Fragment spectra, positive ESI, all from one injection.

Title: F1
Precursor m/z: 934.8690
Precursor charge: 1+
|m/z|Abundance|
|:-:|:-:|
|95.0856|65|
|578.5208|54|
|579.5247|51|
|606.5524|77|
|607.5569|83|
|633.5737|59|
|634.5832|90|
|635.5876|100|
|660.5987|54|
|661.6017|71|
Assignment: Tentative composition C59H114NO6+. The selected precursor is its M+2 isotope peak. Retention 72.0 min.

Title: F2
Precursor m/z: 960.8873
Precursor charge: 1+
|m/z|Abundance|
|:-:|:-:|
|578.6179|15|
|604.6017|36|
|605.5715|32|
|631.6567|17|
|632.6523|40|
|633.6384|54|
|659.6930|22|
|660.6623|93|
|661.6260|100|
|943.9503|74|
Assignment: Tentative composition C61H116NO6+. The selected precursor is its M+2 isotope peak. Retention 72.0 min.

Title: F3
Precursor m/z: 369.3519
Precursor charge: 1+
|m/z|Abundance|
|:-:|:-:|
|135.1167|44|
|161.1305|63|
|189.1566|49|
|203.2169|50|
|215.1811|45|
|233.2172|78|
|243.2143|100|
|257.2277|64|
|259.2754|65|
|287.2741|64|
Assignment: Composition C27H45+; not identified further. A better scan would help confirm this. Much of the strong signal is not assigned to this ion. Retention 72.1 min.

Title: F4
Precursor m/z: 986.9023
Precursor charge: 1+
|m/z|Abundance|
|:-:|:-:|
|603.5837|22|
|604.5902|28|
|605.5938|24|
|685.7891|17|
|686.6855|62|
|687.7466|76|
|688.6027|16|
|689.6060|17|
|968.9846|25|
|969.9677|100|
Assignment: Tentative composition C63H118NO6+. The selected precursor is its M+2 isotope peak. Retention 72.1 min.

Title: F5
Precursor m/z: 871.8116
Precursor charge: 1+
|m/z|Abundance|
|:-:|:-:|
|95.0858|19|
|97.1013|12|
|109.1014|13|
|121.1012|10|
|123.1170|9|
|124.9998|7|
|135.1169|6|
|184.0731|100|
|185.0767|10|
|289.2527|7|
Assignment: Small ions: 135.1169 C10H15+, 123.1170 C9H15+, 121.1012 C9H13+, 109.1014 C8H13+, 97.1013 C7H13+, 95.0858 C7H11+. Retention 72.2 min.

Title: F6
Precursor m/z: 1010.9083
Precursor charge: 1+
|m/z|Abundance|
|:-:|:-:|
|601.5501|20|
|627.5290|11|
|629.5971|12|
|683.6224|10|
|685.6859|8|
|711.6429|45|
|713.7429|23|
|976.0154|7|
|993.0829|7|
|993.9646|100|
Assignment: Tentative composition C65H120NO6+. A better scan would help confirm this. Retention 72.2 min.

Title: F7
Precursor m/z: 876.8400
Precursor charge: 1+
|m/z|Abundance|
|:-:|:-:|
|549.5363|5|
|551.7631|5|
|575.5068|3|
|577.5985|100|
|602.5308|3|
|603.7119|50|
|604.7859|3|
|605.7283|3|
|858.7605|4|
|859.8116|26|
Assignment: Tentative composition C56H110NO5+. A better scan would help confirm this. Retention 72.2 min.

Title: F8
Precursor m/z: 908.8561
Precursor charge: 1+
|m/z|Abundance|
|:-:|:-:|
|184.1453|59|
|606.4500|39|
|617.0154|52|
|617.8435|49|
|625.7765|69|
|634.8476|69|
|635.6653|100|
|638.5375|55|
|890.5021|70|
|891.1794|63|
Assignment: Tentative composition C57H112NO6+. The selected precursor is its M+2 isotope peak. Retention 72.2 min.

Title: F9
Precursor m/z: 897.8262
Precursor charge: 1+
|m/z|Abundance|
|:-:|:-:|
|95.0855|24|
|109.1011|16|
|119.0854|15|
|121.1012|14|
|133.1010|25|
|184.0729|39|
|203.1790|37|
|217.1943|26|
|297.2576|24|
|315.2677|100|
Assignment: Small ions: 133.1010 C10H13+, 121.1012 C9H13+, 119.0854 C9H11+, 109.1011 C8H13+, 95.0855 C7H11+. Retention 72.4 min.

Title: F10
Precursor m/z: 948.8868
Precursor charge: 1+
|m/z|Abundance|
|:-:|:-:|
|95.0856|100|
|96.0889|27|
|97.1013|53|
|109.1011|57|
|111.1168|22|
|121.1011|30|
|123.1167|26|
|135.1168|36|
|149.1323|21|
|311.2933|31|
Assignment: Tentative composition C60H116NO6+. Retention 72.5 min.

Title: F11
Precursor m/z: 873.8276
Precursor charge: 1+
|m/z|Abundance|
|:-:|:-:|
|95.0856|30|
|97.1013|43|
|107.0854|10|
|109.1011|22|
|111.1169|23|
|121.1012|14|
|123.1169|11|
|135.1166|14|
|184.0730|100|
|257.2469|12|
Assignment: Small ions: 135.1166 C10H15+, 123.1169 C9H15+, 121.1012 C9H13+, 111.1169 C8H15+, 109.1011 C8H13+, 107.0854 C8H11+, 97.1013 C7H13+, 95.0856 C7H11+. Retention 72.5 min.

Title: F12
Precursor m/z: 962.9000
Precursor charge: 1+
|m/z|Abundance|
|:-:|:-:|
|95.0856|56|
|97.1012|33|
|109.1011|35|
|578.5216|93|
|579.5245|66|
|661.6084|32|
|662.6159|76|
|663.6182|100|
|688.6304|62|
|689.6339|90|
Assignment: Small ions: 109.1011 C8H13+, 97.1012 C7H13+, 95.0856 C7H11+. Retention 72.6 min.

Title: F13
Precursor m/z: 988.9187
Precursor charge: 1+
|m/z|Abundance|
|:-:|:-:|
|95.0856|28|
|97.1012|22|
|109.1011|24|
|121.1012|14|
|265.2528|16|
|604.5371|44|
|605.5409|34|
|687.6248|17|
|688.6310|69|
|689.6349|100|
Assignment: Composition C63H120NO6+; not identified further. The selected precursor is its M+2 isotope peak. Retention 72.6 min.

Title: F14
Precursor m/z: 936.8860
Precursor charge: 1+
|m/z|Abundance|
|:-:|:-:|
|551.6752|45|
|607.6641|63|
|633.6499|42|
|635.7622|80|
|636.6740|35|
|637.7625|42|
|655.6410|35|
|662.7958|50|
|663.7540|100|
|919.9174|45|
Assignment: Tentative composition C59H116NO6+. The selected precursor is its M+2 isotope peak. Retention 72.7 min.

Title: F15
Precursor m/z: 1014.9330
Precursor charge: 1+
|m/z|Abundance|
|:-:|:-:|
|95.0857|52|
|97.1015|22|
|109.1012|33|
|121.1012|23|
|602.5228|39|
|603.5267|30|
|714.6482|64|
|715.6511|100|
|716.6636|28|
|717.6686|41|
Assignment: Tentative composition C65H122NO6+. The selected precursor is its M+2 isotope peak. Retention 72.8 min.

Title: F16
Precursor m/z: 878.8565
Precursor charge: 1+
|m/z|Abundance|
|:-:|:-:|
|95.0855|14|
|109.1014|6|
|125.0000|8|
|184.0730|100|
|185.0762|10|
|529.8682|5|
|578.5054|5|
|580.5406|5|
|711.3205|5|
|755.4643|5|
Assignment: Small ions: 109.1014 C8H13+, 95.0855 C7H11+. Retention 72.8 min.

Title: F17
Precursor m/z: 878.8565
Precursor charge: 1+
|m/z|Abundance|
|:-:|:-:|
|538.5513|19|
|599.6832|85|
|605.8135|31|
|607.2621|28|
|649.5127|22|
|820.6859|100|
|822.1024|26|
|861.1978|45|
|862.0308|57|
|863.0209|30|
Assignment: Tentative composition C56H112NO5+. A better scan would help confirm this. Retention 72.8 min.

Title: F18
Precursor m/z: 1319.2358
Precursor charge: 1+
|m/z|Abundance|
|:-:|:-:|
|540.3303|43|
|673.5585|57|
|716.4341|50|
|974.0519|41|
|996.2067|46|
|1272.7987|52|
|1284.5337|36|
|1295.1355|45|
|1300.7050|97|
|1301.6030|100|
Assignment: Tentative composition C90H160NO4+. This ion alone may not settle the call. Retention 72.8 min.

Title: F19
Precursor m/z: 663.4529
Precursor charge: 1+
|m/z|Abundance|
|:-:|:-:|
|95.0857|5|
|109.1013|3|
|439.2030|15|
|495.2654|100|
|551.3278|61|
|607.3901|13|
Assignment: Likely Tris(2,4-di-tert-butylphenyl)phosphate, CC(C)(C)c1ccc(OP(=O)(Oc2ccc(C(C)(C)C)cc2C(C)(C)C)Oc2ccc(C(C)(C)C)cc2C(C)(C)C)c(C(C)(C)C)c1 (C42H63O4P, [M+H]+). Class: Organic phosphoric acids and derivatives. Retention 72.9 min.
Annotated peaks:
  607.3901 = C38H56O4P+ (loss of C4H8)
  551.3278 = C34H48O4P+
  495.2654 = C30H40O4P+
  439.2030 = C26H32O4P+
  95.0857 = C7H11+
Chance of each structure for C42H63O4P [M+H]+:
  0.80 Tris(2,4-di-tert-butylphenyl)phosphate, CC(C)(C)c1ccc(OP(=O)(Oc2ccc(C(C)(C)C)cc2C(C)(C)C)Oc2ccc(C(C)(C)C)cc2C(C)(C)C)c(C(C)(C)C)c1
  0.04 tris(3,5-ditert-butylphenyl) phosphate, CC(C)(C)c1cc(OP(=O)(Oc2cc(C(C)(C)C)cc(C(C)(C)C)c2)Oc2cc(C(C)(C)C)cc(C(C)(C)C)c2)cc(C(C)(C)C)c1
  0.16 not listed

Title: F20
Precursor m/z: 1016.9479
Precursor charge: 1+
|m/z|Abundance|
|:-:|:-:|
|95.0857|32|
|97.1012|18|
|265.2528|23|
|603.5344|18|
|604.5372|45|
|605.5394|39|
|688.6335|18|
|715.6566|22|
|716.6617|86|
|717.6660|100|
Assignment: Tentative composition C65H124NO6+. The selected precursor is its M+2 isotope peak. Retention 73.2 min.

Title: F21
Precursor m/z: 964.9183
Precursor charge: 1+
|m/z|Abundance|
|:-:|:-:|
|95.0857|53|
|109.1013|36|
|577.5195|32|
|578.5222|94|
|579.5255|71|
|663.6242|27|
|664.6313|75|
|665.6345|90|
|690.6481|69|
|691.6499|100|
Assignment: Small ions: 109.1013 C8H13+, 95.0857 C7H11+. Retention 73.3 min.

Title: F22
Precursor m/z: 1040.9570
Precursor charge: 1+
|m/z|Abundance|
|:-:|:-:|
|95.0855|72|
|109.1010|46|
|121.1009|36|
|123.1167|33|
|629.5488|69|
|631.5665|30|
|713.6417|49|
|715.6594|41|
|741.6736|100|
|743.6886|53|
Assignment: Tentative composition C67H126NO6+. Retention 73.3 min.
Annotated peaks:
  743.6886 = C49H91O4+
  741.6736 = C49H89O4+
  715.6594 = C47H87O4+
  713.6417 = C47H85O4+
  631.5665 = C41H75O4+
  629.5488 = C41H73O4+
  123.1167 = C9H15+
  121.1009 = C9H13+
  109.1010 = C8H13+
  95.0855 = C7H11+

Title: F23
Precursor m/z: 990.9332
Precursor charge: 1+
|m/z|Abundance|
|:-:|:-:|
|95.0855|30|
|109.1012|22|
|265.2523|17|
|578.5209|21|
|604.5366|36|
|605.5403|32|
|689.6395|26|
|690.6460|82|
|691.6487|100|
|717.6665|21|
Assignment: Small ions: 109.1012 C8H13+, 95.0855 C7H11+. Retention 73.3 min.

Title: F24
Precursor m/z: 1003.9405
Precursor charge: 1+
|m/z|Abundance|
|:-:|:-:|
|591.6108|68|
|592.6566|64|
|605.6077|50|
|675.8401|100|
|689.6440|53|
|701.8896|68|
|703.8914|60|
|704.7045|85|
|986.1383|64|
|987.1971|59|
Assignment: Tentative composition C64H124NO6+. The selected precursor is its M+1 isotope peak. Retention 73.4 min.

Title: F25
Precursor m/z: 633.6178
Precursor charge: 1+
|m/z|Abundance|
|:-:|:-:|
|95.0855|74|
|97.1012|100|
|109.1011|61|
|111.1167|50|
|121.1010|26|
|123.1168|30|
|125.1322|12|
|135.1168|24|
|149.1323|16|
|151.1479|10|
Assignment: Ranked ion formulas (unconfirmed): C42H81O3+ (score 0.79, explains 90%). Top candidate: [M+H]+ of C42H80O3. If C42H81O3+: fragment formulas: 151.1479 C11H19+, 149.1323 C11H17+, 135.1168 C10H15+, 125.1322 C9H17+, 123.1168 C9H15+, 121.1010 C9H13+, 111.1167 C8H15+, 109.1011 C8H13+, 97.1012 C7H13+, 95.0855 C7H11+. Retention 73.5 min.

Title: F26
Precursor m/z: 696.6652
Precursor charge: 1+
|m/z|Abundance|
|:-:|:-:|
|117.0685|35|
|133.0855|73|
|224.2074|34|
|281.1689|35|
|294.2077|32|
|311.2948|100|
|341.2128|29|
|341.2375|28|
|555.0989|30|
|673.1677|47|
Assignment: Tentative composition C47H86NO2+. A better scan would help confirm this. Retention 73.6 min.

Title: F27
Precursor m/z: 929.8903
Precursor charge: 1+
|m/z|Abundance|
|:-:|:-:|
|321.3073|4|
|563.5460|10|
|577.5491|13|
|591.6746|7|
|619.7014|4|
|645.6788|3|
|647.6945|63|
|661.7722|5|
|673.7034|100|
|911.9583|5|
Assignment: Tentative composition C61H117O5+. A better scan would help confirm this. Retention 73.7 min.

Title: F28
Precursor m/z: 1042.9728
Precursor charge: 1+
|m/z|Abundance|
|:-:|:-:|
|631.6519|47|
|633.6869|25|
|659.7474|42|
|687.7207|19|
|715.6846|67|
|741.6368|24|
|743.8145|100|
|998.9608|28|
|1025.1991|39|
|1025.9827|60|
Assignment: Tentative composition C67H128NO6+. Retention 73.7 min.

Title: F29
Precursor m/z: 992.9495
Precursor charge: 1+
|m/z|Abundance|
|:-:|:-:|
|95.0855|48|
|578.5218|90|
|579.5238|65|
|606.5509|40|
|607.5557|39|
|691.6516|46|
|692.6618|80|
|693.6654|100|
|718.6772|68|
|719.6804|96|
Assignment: Small ions: 95.0855 C7H11+. Retention 73.8 min.

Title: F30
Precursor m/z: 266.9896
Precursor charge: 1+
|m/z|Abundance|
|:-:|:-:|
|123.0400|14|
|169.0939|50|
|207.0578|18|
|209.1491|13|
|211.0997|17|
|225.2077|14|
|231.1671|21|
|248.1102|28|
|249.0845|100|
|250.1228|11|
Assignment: Reads as inorganic or metal-containing ion. A better scan would help confirm this. Retention 74.0 min.

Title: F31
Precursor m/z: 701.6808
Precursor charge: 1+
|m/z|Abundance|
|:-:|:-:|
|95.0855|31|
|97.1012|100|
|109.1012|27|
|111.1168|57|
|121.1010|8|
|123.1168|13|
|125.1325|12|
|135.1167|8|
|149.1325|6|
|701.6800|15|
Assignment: Ranked ion formulas (unconfirmed): C47H89O3+ (score 0.78, explains 79%). Top candidate: [M+H]+ of C47H88O3. If C47H89O3+: assigned ions: 149.1325 C11H17+, 135.1167 C10H15+, 125.1325 C9H17+, 123.1168 C9H15+, 121.1010 C9H13+, 111.1168 C8H15+, 109.1012 C8H13+, 97.1012 C7H13+, 95.0855 C7H11+. Retention 74.3 min.

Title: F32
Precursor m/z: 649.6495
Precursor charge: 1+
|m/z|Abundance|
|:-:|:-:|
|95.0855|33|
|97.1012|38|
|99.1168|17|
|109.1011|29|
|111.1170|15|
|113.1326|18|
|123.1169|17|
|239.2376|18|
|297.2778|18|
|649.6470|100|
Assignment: Ranked ion formulas (unconfirmed): C43H85O3+ (score 0.81, explains 77%). Top candidate: [M+H]+ of C43H84O3. If C43H85O3+: assigned ions: 297.2778 C19H37O2+, 239.2376 C16H31O+, 123.1169 C9H15+, 113.1326 C8H17+, 111.1170 C8H15+, 109.1011 C8H13+, 99.1168 C7H15+, 97.1012 C7H13+, 95.0855 C7H11+. Retention 74.3 min.

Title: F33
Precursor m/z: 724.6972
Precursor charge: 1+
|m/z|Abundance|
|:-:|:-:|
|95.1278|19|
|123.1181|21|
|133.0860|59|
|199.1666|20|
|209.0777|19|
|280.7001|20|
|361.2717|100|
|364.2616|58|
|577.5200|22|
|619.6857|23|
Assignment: Tentative composition C49H90NO2+. A better scan would help confirm this. Retention 74.4 min.

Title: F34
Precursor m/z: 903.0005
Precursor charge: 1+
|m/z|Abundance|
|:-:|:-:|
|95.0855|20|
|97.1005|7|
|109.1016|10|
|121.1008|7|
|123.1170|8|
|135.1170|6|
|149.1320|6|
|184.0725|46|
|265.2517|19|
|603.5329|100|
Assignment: Small ions: 149.1320 C11H17+, 135.1170 C10H15+, 123.1170 C9H15+, 121.1008 C9H13+, 109.1016 C8H13+, 97.1005 C7H13+, 95.0855 C7H11+. Retention 74.5 min.

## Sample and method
Species: Homo sapiens
MS platform: LTQ Orbitrap Velos
Run details: method: lipidomics LC-MS/MS, positive mode, C18 column, LTQ Orbitrap Velos; material: cultured lung cells, lipid extract; time: 12 h; treatment: mock infection; strain: Calu-3; extract: MPLEx chloroform/methanol, organic phase (lipids)
Title: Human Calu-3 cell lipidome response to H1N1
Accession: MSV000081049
